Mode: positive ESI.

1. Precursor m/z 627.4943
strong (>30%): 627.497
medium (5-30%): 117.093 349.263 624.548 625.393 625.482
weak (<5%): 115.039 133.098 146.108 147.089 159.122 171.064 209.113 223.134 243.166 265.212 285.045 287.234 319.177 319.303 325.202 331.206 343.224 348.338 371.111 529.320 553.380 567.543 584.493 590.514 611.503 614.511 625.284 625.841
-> Best ion formula, uncertain: C40H67O5+. This scan alone may not settle the call. tR 13.4 min.

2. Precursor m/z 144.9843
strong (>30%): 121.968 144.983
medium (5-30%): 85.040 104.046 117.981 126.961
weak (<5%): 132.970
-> Best ion formula, uncertain: C5H2N2NaS+. This scan alone may not settle the call. Some main peaks are unassigned, so the spectrum may be mixed. tR 13.4 min.

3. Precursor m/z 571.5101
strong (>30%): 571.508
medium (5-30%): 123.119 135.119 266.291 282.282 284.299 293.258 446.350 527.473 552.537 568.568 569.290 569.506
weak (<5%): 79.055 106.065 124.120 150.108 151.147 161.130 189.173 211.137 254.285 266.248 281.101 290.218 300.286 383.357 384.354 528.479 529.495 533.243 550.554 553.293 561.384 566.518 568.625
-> Precursor loses C2H2O to 529.495. Small ions: 106.065 C7H8N+, 79.055 C6H7+. Formula: undetermined. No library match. tR 13.4 min.

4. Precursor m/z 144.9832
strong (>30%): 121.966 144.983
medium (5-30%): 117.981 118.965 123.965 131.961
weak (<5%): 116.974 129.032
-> Reads as inorganic or metal-containing ion. (p = 0.80). tR 13.4 min.

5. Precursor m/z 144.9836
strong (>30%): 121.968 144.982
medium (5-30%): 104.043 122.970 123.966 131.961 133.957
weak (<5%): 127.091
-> Ion formula C5H2N2NaS+; adduct and structure open. This scan alone may not settle the call. Some main peaks are unassigned, so the spectrum may be mixed. tR 13.5 min.

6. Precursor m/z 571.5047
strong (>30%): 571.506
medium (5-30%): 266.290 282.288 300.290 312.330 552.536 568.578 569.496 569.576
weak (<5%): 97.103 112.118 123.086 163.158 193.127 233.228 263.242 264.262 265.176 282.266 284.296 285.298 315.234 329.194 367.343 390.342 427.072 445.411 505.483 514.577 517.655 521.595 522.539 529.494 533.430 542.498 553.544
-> Precursor loses C2H2O to 529.494. Small ions: 97.103 C7H13+. Formula: undetermined. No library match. tR 13.5 min.

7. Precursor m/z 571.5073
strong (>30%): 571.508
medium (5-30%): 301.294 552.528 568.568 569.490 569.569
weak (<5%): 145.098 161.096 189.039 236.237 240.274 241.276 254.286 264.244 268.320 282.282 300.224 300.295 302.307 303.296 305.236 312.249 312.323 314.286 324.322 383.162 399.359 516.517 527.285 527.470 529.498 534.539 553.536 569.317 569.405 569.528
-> Best ion formula, uncertain: C33H67N2O5+. This ion alone may not settle the call. tR 13.5 min.

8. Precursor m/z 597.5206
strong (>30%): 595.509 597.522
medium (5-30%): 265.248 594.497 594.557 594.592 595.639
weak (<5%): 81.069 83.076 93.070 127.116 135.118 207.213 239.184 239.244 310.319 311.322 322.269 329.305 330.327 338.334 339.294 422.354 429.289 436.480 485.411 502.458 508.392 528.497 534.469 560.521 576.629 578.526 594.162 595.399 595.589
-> Small ions: 135.118 C10H15+. Candidate ion formulas, none certain: C35H69N2O5+ 0.08. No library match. tR 13.5 min.

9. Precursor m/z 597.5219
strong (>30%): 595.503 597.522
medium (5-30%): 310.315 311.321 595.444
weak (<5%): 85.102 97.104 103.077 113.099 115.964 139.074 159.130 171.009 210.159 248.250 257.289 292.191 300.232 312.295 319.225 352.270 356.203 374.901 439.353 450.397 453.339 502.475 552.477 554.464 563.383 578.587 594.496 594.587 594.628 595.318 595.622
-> Small ions: 103.077 C5H11O2+, 85.102 C6H13+. Formula: undetermined. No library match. tR 13.5 min.

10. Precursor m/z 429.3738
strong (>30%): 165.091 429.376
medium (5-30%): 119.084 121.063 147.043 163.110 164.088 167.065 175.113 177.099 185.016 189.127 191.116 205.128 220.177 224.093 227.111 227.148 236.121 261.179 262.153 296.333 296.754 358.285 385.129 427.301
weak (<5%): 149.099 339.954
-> Ion formula C29H49O2+; adduct and structure open. tR 13.5 min.

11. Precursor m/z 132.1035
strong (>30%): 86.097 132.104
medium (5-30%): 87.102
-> Precursor loses CH2O2 to 86.097. Small ions: 86.097 C5H12N+. Formula: undetermined. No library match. tR 13.6 min.

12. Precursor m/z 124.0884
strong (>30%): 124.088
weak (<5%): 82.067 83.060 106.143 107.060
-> Ion C6H10N3+, likely [M+H]+ of C6H9N3; structure open. This scan alone may not settle the call. (p = 0.88). tR 13.6 min.
Possible structures for C6H9N3 [M+H]+ (probability): 2-amino-4,6-dimethylpyrimidine, Cc1cc(C)nc(N)n1 23%; 2,5-dimethylpyrimidin-4-amine, Cc1ncc(C)c(N)n1 6%; other 71%
Peak assignments: 124.088 = C6H10N3+ precursor; 107.060 = C6H7N2+ loss of NH3; 83.060 = C4H7N2+ loss of C2H3N

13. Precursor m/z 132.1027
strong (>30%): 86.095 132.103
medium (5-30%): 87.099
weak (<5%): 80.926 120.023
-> Tentatively Leucine, CC(C)CC(N)C(=O)O or a related isomer (C6H13NO2, [M+H]+). Class: Carboxylic acids and derivatives. (p = 0.60). tR 13.6 min.
Possible structures for C6H13NO2 [M+H]+ (probability): Leucine, CC(C)CC(N)C(=O)O 60%; Isoleucine, CCC(C)C(N)C(=O)O 9%; other 31%
Peak assignments: 132.103 = C6H14NO2+ precursor; 86.095 = C5H12N+ loss of CH2O2

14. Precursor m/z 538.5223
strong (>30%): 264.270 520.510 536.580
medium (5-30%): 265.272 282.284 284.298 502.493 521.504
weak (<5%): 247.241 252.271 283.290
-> Probably Cer 34:1;O2, C34H67NO3, as [M+H]+. This scan alone may not settle the call. (p = 0.82). tR 13.8 min.
Peak assignments: 520.510 = C34H66NO2+ loss of H2O; 502.493 = C34H64NO+ loss of 2 H2O; 264.270 = C18H34N+; 247.241 = C18H31+

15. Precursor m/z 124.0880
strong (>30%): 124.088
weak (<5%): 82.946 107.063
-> Ion formula C6H10N3+; adduct and structure open. This scan alone may not settle the call. tR 13.8 min.

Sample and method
Sample origin: Mus musculus
Mass spectrometer: maXis
Preparation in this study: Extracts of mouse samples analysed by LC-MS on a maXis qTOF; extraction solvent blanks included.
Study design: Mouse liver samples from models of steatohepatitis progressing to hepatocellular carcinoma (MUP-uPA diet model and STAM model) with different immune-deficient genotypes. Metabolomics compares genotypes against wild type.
Sample: genotype: Cd8a knockout; model: MUP-uPA
Project: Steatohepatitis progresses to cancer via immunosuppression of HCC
